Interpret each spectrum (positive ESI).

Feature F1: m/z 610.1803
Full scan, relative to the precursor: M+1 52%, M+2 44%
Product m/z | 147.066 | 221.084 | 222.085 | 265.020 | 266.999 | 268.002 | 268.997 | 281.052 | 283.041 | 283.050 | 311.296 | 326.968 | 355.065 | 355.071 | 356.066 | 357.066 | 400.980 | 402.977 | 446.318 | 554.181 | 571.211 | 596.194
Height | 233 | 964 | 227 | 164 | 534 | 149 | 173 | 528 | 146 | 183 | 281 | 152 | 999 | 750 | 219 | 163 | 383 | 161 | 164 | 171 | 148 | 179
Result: Fragments with one fitting formula: 147.066 C7H7N4+. No formula scored well. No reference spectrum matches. Retention time: 353 s. Energy setting: 15.

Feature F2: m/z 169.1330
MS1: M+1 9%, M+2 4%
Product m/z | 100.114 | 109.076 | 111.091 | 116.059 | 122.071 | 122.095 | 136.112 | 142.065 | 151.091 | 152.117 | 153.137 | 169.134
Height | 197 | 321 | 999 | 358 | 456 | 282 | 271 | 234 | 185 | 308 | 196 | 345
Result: Fragments with one fitting formula: 136.112 C9H14N+, 109.076 C6H9N2+. No formula scored well. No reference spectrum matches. Retention time: 366 s. Energy setting: 15.

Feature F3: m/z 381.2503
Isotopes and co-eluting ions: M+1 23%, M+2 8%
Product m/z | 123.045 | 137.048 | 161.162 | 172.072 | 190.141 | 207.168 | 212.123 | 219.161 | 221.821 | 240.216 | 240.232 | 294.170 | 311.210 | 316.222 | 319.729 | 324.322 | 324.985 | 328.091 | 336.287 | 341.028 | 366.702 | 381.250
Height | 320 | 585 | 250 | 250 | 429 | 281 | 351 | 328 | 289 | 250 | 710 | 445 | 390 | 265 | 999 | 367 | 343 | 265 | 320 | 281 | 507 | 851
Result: Mass differences fit C2H8NO4P to 240.232. Fragments with one fitting formula: 172.072 C6H10N3O3+. No formula scored well. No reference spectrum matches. Retention time: 371 s. Energy setting: 15.

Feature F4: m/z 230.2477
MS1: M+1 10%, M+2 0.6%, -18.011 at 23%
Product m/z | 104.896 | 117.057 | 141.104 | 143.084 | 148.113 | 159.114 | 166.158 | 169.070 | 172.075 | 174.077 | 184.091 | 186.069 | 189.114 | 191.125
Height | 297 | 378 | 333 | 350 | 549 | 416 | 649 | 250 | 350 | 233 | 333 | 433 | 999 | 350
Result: Ion formula probably C14H32NO+. A better scan would help confirm this. Much of the strong signal is not assigned to this ion. Retention time: 402 s. Energy setting: 15.

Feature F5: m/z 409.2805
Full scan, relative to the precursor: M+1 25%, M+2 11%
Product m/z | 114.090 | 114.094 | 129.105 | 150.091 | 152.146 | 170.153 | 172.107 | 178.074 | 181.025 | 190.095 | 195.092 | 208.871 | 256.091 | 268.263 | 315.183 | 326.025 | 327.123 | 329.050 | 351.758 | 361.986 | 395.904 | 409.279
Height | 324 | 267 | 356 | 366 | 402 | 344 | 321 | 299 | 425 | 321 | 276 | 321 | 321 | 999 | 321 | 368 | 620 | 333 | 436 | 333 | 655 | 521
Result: Fragments with one fitting formula: 172.107 C7H14N3O2+, 150.091 C9H12NO+. No formula scored well. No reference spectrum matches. Retention time: 406 s. Energy setting: 15.

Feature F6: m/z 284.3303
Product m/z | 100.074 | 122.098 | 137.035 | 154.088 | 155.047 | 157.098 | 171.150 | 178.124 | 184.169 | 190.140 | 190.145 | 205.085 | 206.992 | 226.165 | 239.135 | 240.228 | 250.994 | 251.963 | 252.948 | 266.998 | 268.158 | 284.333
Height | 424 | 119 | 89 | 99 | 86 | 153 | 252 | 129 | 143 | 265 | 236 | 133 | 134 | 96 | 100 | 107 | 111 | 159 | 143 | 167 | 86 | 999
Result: Ion formula probably C19H42N+. Much of the strong signal is not assigned to this ion. The spectrum may be mixed. Retention time: 418 s. Energy setting: 15.

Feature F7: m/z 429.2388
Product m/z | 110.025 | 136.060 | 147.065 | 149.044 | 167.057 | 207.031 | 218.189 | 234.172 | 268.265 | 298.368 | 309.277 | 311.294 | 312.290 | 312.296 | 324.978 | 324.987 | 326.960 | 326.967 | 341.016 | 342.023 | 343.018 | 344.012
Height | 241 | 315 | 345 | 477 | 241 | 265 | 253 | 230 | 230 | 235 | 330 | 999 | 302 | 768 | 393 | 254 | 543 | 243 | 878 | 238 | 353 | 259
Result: Fragments with one fitting formula: 149.044 C5H9O5+, 147.065 C6H11O4+. No formula scored well. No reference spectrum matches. The spectrum may be mixed. Retention time: 427 s. Energy setting: 15.

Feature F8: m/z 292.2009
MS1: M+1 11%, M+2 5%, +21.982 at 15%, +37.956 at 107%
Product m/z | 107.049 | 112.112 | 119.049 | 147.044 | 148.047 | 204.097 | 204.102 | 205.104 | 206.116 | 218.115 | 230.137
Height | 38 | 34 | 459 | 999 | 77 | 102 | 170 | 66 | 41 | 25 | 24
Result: Candidate ion formulas, none certain: C16H26N3O2+ (score 0.50, explains 49%). The first would be C16H25N3O2 as [M+H]+. Assuming C16H26N3O2+: assigned ions: 204.102 C12H14NO2+, 147.044 C9H7O2+, 119.049 C8H7O+. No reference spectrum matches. Retention time: 434 s. Energy setting: 15.

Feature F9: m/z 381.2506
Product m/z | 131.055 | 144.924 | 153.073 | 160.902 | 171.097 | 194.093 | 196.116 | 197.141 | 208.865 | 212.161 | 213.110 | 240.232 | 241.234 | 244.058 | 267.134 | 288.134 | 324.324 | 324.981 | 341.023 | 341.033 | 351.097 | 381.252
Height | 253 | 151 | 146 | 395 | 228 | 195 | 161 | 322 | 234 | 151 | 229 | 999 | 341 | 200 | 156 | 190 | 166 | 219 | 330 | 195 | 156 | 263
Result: Mass differences fit C2H8NO4P to 240.232. No formula scored well. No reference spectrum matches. Retention time: 438 s. Energy setting: 15.

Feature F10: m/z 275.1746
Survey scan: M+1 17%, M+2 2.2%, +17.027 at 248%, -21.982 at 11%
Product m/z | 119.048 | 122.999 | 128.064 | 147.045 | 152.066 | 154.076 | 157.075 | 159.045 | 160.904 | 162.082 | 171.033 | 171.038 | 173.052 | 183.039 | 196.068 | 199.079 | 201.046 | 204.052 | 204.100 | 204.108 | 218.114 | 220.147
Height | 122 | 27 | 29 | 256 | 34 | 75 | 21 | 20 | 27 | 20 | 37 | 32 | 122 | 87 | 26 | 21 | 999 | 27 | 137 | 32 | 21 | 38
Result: The ion is C16H23N2O2+. This ion alone may not settle the call. Much of the strong signal is not assigned to this ion. Retention time: 439 s. Energy setting: 15.

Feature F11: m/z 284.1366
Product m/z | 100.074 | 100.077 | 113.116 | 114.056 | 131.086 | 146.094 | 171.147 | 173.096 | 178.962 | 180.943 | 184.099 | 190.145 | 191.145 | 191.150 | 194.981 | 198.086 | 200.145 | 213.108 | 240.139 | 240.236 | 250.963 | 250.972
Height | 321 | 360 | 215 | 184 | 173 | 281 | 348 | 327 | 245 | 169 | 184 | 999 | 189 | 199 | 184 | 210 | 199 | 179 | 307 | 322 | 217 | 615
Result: No formula scored well. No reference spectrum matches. The spectrum may be mixed. Retention time: 443 s. Energy setting: 15.

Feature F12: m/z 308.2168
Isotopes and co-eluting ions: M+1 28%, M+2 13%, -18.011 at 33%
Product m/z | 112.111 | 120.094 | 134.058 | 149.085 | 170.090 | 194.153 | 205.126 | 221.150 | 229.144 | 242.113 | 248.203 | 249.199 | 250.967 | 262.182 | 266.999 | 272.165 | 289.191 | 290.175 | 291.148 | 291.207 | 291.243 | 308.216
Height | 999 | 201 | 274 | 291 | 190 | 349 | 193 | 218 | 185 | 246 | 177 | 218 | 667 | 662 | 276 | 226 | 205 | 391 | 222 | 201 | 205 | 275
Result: No formula scored well. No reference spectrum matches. Retention time: 444 s. Energy setting: 15.

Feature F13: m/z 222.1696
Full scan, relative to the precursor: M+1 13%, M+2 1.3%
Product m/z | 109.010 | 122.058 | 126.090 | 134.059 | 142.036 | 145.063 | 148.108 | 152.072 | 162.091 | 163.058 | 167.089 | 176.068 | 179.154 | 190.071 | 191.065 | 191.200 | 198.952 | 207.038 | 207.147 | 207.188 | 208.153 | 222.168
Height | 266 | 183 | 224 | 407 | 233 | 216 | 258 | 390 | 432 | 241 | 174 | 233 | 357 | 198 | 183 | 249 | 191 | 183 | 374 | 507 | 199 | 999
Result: Fragments with one fitting formula: 148.108 C5H14N3O2+. No formula scored well. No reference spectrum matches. Retention time: 458 s. Energy setting: 15.

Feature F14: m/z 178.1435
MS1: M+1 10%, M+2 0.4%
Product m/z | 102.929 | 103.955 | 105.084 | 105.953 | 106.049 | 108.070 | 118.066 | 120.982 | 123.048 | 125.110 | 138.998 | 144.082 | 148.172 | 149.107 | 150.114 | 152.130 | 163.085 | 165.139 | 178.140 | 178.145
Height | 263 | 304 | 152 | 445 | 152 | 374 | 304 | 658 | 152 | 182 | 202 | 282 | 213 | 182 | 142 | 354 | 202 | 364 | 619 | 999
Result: Mass differences fit C2H4 to 150.114. Fragments with one fitting formula: 106.049 C3H8NO3+. No formula scored well. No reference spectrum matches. Retention time: 462 s. Energy setting: 15.

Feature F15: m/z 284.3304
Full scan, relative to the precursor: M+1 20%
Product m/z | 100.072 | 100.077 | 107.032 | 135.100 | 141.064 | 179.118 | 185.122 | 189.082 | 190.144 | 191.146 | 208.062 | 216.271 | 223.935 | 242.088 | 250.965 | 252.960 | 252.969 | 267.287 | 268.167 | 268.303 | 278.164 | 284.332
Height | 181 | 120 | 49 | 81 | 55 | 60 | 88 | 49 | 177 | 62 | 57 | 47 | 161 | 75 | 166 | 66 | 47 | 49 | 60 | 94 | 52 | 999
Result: Ion formula probably C19H42N+. Retention time: 467 s. Energy setting: 15.

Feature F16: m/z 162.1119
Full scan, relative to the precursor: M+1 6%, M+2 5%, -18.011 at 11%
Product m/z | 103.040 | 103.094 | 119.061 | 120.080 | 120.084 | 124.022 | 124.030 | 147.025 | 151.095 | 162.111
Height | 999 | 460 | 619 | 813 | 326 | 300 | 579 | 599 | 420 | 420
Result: Ion formula probably C7H16NO3+. Much of the strong signal is not assigned to this ion. Retention time: 468 s. Energy setting: 15.

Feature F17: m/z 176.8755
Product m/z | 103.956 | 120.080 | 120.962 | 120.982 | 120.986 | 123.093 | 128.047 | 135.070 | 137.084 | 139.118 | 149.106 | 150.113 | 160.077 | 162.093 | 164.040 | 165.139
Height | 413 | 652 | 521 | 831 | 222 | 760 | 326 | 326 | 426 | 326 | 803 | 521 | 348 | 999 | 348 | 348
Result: No formula scored well. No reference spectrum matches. Retention time: 475 s. Energy setting: 15.

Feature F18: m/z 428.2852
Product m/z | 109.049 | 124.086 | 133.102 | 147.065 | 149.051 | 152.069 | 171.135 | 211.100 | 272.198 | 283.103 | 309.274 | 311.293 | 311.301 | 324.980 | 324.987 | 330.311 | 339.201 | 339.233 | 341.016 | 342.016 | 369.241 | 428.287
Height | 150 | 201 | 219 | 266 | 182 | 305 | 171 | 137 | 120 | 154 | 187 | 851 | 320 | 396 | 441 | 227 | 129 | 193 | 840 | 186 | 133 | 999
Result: Fragments with one fitting formula: 147.065 C6H11O4+, 109.049 C3H9O4+. No formula scored well. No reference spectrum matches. The spectrum may be mixed. Retention time: 504 s. Energy setting: 15.

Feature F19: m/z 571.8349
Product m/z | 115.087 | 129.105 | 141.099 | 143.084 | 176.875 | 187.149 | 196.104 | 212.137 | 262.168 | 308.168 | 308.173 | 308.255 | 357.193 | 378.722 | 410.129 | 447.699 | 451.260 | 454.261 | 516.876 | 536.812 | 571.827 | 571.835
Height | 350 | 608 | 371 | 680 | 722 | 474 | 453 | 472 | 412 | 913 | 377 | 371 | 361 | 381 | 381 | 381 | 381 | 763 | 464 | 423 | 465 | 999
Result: Reads as multiply charged ion. This ion alone may not settle the call. (p = 0.90) The spectrum may be mixed. Retention time: 513 s. Energy setting: 15.

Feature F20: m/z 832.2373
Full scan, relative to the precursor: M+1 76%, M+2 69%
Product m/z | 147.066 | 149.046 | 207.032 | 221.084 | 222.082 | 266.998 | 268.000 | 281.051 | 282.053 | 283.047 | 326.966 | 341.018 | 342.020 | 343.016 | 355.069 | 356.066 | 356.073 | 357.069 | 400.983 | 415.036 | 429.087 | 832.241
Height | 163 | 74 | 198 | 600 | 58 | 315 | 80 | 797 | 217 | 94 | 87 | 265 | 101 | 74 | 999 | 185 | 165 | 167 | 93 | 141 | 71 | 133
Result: Fragments with one fitting formula: 149.046 C6H5N4O+, 147.066 C7H7N4+. No formula scored well. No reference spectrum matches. Retention time: 523 s. Energy setting: 15.

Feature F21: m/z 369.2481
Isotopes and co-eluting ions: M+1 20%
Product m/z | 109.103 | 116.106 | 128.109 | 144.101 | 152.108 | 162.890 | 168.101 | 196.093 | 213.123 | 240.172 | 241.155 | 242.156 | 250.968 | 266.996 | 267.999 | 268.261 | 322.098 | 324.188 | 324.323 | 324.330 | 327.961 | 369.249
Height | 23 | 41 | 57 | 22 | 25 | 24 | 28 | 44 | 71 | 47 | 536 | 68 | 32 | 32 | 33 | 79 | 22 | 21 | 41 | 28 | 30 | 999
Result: Candidate ion formulas, none certain: C18H33N4O4+ (score 0.65, explains 46%). The first would be C18H32N4O4 as [M+H]+. Assuming C18H33N4O4+: fragments: 241.155 C12H21N2O3+, 213.123 C10H17N2O3+, 168.101 C9H14NO2+. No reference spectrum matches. Retention time: 539 s. Energy setting: 15.

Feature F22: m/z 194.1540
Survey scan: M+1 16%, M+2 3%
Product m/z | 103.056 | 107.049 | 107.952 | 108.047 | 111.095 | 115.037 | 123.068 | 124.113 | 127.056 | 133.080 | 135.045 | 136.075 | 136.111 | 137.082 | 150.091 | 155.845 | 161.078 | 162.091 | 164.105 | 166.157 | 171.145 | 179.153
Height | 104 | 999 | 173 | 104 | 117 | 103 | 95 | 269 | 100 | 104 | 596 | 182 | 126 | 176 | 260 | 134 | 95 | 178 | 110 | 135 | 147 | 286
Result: Ion formula probably C12H20NO+. A better scan would help confirm this. Retention time: 541 s. Energy setting: 15.

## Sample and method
Acquired on: Waters SYNAPT G2-S
